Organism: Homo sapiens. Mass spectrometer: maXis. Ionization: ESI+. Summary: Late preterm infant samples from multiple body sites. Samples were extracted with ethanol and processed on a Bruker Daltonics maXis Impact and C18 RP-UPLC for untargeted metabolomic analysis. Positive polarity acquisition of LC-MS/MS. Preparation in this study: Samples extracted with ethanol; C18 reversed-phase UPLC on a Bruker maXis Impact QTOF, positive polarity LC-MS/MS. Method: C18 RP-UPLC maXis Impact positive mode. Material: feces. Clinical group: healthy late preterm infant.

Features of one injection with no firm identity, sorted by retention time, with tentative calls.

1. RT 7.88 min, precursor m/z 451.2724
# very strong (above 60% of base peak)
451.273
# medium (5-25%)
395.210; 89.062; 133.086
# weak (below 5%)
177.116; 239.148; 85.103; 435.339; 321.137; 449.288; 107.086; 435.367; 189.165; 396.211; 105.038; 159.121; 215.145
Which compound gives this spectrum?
Best ion formula, uncertain: C23H40NaO7+. Another ion of the same compound would help confirm this.

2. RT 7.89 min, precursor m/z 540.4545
# very strong (above 60% of base peak)
133.087; 89.060
# strong (25-60%)
177.115; 327.208; 117.092 [C6H13O2+]
# medium (5-25%)
221.142; 85.102 [C6H13+]; 523.425 [C28H59O8+]; 134.090; 537.387; 524.421 [C27H58NO8+]; 71.088; 283.179; 313.204; 175.136; 447.297; 329.318; 255.154
Which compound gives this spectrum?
Best ion formula, uncertain: C28H62NO8+. A better scan would help confirm this. (p = 0.73)

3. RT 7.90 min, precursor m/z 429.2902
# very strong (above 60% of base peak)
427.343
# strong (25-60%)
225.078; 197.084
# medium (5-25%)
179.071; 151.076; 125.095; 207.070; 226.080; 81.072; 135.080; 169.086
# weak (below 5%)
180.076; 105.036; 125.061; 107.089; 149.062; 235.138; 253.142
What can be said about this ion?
Best ion formula, uncertain: C23H41O7+. A better scan would help confirm this. Some main peaks are unassigned, so the spectrum may be mixed.

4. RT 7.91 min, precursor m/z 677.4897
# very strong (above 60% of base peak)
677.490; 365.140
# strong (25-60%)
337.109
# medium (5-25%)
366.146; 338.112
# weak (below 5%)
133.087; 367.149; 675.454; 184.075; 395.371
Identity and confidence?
Best ion formula, uncertain: C34H70NaO11+. Another ion of the same compound would help confirm this.

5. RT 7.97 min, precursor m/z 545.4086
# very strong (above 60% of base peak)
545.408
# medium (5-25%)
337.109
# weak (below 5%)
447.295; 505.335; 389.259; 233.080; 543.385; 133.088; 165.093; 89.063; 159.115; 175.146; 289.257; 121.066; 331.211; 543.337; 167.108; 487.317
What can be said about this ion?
Best ion formula, uncertain: C28H58NaO8+. Another ion of the same compound would help confirm this.

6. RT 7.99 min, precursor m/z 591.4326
# very strong (above 60% of base peak)
411.367 [C29H47O+]
# strong (25-60%)
412.370
# medium (5-25%)
589.435
# weak (below 5%)
413.373; 429.378 [C29H49O2+]
Best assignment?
Best ion formula, uncertain: C35H59O7+. A better scan would help confirm this. (p = 0.66).
Ranked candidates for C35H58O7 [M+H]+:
CCC(CCC(C)C1CCC2C3C(=O)C=C4CC(OC5OC(CO)C(O)C(O)C5O)CCC4(C)C3CCC12C)C(C)C (18%)
none of these (82%)

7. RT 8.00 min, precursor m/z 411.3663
# very strong (above 60% of base peak)
411.367 [C29H47O+ precursor]
# medium (5-25%)
157.100 [C12H13+]; 133.101 [C10H13+]; 159.117 [C12H15+]; 123.117 [C9H15+]; 185.132 [C14H17+]; 109.104; 149.132 [C11H17+]; 145.102 [C11H13+]
Which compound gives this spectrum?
Best ion formula, uncertain: C29H47O+. A better scan would help confirm this. (p = 0.71).
Ranked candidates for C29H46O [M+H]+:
CCC(C=CC(C)C1CCC2C3CC(=O)C4CC=CCC4(C)C3CCC12C)C(C)C (6%)
CCC(C=CC(C)C1CCC2C3CC(=O)C45CC4CCC5(C)C3CCC12C)C(C)C (6%)
7-dehydroporiferasterol, CCC(C=CC(C)C1CCC2C3=CC=C4CC(O)CCC4(C)C3CCC21C)C(C)C (6%)
Stigmasta-4,6-dien-3-one, CCC(CCC(C)C1CCC2C3C=CC4=CC(=O)CCC4(C)C3CCC12C)C(C)C (3%)
none of these (79%)

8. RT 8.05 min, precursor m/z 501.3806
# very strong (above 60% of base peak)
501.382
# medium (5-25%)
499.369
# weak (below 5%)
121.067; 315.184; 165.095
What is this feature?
Best ion formula, uncertain: C26H54NaO7+. Another ion of the same compound would help confirm this.

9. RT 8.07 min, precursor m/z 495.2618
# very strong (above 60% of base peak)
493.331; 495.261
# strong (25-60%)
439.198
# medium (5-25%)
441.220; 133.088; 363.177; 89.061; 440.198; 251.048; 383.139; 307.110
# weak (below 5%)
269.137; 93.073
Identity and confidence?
Best ion formula, uncertain: C30H40O4P+. A better scan would help confirm this.

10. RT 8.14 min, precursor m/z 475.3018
# very strong (above 60% of base peak)
307.112 [C16H20O4P+]; 251.049; 363.175 [C20H28O4P+]
# medium (5-25%)
364.179; 308.114; 252.053; 419.240 [C24H36O4P+]
# weak (below 5%)
365.182; 147.117 [C11H15+]; 139.004; 472.374; 185.009; 473.336; 95.085; 443.356; 325.121; 91.056; 289.063
What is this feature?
Ion C28H44O4P+, likely [M+H]+ of C28H43O4P; structure open. (p = 0.89).
Ranked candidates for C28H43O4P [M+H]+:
bis(2,4-ditert-butylphenyl) hydrogen phosphate, CC(C)(C)c1ccc(OP(=O)(O)Oc2ccc(C(C)(C)C)cc2C(C)(C)C)c(C(C)(C)C)c1 (30%)
bis(2,6-ditert-butylphenyl) hydrogen phosphate, CC(C)(C)c1cccc(C(C)(C)C)c1OP(=O)(O)Oc1c(C(C)(C)C)cccc1C(C)(C)C (7%)
CC(C)(C)CC(C)(C)c1ccc(OP(=O)(O)Oc2ccc(C(C)(C)CC(C)(C)C)cc2)cc1 (4%)
bis(3,5-ditert-butylphenyl) hydrogen phosphate, CC(C)(C)c1cc(OP(=O)(O)Oc2cc(C(C)(C)C)cc(C(C)(C)C)c2)cc(C(C)(C)C)c1 (3%)
none of these (56%)

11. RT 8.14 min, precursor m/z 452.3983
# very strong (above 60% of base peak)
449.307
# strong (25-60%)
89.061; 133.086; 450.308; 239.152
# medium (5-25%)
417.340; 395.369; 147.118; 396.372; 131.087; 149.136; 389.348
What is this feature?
Composition C24H54NO6+; not identified further. A better scan would help confirm this.

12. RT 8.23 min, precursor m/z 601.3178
# very strong (above 60% of base peak)
601.318 [C28H51NaO10P+ precursor]
# strong (25-60%)
315.100
# medium (5-25%)
527.243 [C24H41NaO9P+]; 545.255 [C24H43NaO10P+]; 259.037; 179.069; 499.247; 471.180 [C20H33NaO9P+]; 316.103
# weak (below 5%)
528.248; 501.263; 546.260; 443.185; 177.030; 500.252; 472.184; 445.201; 427.190
What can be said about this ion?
Ion C28H51NaO10P+, likely [M+Na]+ of C28H51O10P; structure open. A better scan would help confirm this. (p = 0.74)

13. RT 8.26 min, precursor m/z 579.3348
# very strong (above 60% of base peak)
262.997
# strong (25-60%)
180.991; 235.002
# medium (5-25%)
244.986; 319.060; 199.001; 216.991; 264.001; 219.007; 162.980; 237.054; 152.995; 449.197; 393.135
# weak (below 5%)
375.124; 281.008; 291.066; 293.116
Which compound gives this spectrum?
Best ion formula, uncertain: C28H52O10P+. A better scan would help confirm this.

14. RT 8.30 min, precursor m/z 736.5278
# very strong (above 60% of base peak)
556.463 [C32H62NO6+]
# strong (25-60%)
557.462 [C36H61O4+]
# medium (5-25%)
574.475 [C32H64NO7+]; 538.454 [C32H60NO5+]; 172.099 [C8H14NO3+]; 154.088 [C8H12NO2+]; 337.107; 733.466; 184.072; 190.109 [C8H16NO4+]; 733.509; 539.453 [C36H59O3+]; 575.476; 142.087 [C7H12NO2+]; 558.476 [C32H64NO6+]; 734.489; 155.092; 283.267 [C18H35O2+]
Which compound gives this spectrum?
Ion C38H74NO12+, likely [M+H]+ of C38H73NO12; structure open. (p = 0.79).
Ranked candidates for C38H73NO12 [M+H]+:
CCCCCCCCCCCCCCCCCCCCCCC(O)C(=O)NC(COC1OC(CO)C(O)C(O)C1O)C(O)C(O)CCCC(=O)O (in silico) (13%)
none of these (87%)

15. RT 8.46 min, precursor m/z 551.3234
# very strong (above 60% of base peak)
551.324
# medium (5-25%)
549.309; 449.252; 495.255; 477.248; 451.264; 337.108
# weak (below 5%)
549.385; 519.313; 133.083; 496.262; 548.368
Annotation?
Best ion formula, uncertain: C33H44FN2O4+. A better scan would help confirm this.

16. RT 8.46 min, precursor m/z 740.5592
# very strong (above 60% of base peak)
309.282 [C20H37O2+]
# medium (5-25%)
310.285; 133.086 [C6H13O3+]
# weak (below 5%)
177.113 [C8H17O4+]; 740.564; 723.532; 353.308
Annotation?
Ion C38H78NO12+, likely [M+NH4]+ of C38H74O12; structure open. A better scan would help confirm this. (p = 0.72).
Ranked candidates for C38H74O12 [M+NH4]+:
CCCCCCCCC=CCCCCCCCC(=O)OCCOCCOCCOCCOCCOCCOCCOCCOCCOCCO (in silico) (16%)
none of these (84%)

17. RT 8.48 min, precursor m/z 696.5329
# very strong (above 60% of base peak)
309.281 [C20H37O2+]
# medium (5-25%)
310.285; 133.086 [C6H13O3+]
# weak (below 5%)
89.061; 696.539; 679.496; 177.111
What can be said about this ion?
[M+NH4]+ of C36H70O11; a weak lead is CCCCCCCCC=CCCCCCCCC(=O)OCCOCCOCCOCCOCCOCCOCCOCCOCCO or something close to it. (p = 0.56).
Ranked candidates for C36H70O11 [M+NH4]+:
CCCCCCCCC=CCCCCCCCC(=O)OCCOCCOCCOCCOCCOCCOCCOCCOCCO (56%)
none of these (44%)

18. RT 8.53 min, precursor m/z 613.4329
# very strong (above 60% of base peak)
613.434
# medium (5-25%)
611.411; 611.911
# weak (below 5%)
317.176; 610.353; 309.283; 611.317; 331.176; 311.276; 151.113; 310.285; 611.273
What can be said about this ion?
Best ion formula, uncertain: C32H62NaO9+. Another ion of the same compound would help confirm this.

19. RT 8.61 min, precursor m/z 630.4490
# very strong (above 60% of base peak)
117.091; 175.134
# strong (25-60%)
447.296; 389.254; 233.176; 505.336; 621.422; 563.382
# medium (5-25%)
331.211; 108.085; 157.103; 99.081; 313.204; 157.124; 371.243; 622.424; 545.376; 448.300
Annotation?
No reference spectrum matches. Formula: undetermined. Low-mass fragments fit 157.124 C9H17O2+.

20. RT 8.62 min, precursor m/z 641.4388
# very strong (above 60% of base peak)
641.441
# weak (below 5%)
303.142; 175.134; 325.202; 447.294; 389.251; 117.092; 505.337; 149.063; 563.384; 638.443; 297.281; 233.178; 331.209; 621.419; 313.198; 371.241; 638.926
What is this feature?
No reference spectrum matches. Formula: undetermined.

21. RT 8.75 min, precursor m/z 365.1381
# very strong (above 60% of base peak)
365.137 [C22H21O5+ precursor]
# strong (25-60%)
159.117 [C12H15+]; 145.100 [C11H13+]; 133.101 [C10H13+]; 147.116 [C11H15+]
# medium (5-25%)
105.070 [C8H9+]; 81.071 [C6H9+]; 95.085 [C7H11+]; 157.103 [C12H13+]; 131.085 [C10H11+]; 109.101 [C8H13+]; 121.101 [C9H13+]; 213.164; 117.069 [C9H9+]; 107.087 [C8H11+]; 161.132; 173.132; 185.132 [C14H17+]
Annotation?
Best ion formula, uncertain: C22H21O5+. (p = 0.64)

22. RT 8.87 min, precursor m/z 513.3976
# very strong (above 60% of base peak)
203.181 [C15H23+]
# strong (25-60%)
189.165 [C14H21+]; 191.181 [C14H23+]
# medium (5-25%)
204.186; 135.117 [C10H15+]; 201.167; 121.102 [C9H13+]; 190.170; 393.357 [C29H45+]; 175.150 [C13H19+]; 95.086 [C7H11+]; 513.399 [C33H53O4+ precursor]; 263.204 [C17H27O2+]; 177.167; 119.086 [C9H11+]; 217.197 [C16H25+]; 192.186; 133.101 [C10H13+]
Which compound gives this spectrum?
Best ion formula, uncertain: C33H53O4+. Class: Prenol lipids. (p = 0.78)

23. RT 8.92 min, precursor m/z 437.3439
# very strong (above 60% of base peak)
437.344 [C30H45O2+ precursor]
# medium (5-25%)
287.240 [C20H31O+]
# weak (below 5%)
121.103 [C9H13+]; 235.168 [C15H23O2+]; 177.163 [C13H21+]; 173.133 [C13H17+]; 419.335 [C30H43O+]; 135.118 [C10H15+]; 109.100 [C8H13+]; 149.096 [C10H13O+]; 95.088; 135.080 [C9H11O+]; 423.361; 189.168; 233.192 [C16H25O+]; 133.100 [C10H13+]; 179.145 [C12H19O+]; 163.151
Best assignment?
Best ion formula, uncertain: C30H45O2+. (p = 0.79)

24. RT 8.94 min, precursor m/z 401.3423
# very strong (above 60% of base peak)
401.344 [C27H45O2+ precursor]
# strong (25-60%)
383.332 [C27H43O+]
# medium (5-25%)
399.310; 175.111 [C12H15O+]; 159.117 [C12H15+]; 95.086 [C7H11+]; 365.318 [C27H41+]; 145.102 [C11H13+]; 163.112 [C11H15O+]; 384.335; 109.101 [C8H13+]; 157.102 [C12H13+]; 135.116 [C10H15+]; 149.131; 81.069 [C6H9+]; 123.118 [C9H15+]; 291.269 [C20H35O+]; 147.117 [C11H15+]
What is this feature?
Ion C27H45O2+, likely [M+H]+ of C27H44O2; structure open. A better scan would help confirm this. (p = 0.80).
Ranked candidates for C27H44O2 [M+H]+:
7-Oxocholesterol, CC(C)CCCC(C)C1CCC2C3C(=O)C=C4CC(O)CCC4(C)C3CCC12C (30%)
CC(C)CCCC(C)C1CC(O)C2C3CC=C4CC(=O)CCC4(C)C3CCC12C (7%)
CC(C)CCCC(C)C1CCC2C3C(=O)C=C4CCCC(O)C4(C)C3CCC12C (6%)
CC(C)CCCC(C)C1CCC2C3CC=C4CC(O)CC(=O)C4(C)C3CCC12C (4%)
CC(C)CCCC(C)C1CCC2C3C(C=O)=C4CC(O)CCC4(C)C3CCC12C (4%)
none of these (49%)

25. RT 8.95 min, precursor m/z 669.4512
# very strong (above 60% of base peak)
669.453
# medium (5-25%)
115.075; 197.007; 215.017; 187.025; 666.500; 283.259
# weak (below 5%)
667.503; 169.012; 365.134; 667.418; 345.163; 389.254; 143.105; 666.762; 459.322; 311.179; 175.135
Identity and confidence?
Best ion formula, uncertain: C35H67NaO8P+. Another ion of the same compound would help confirm this.
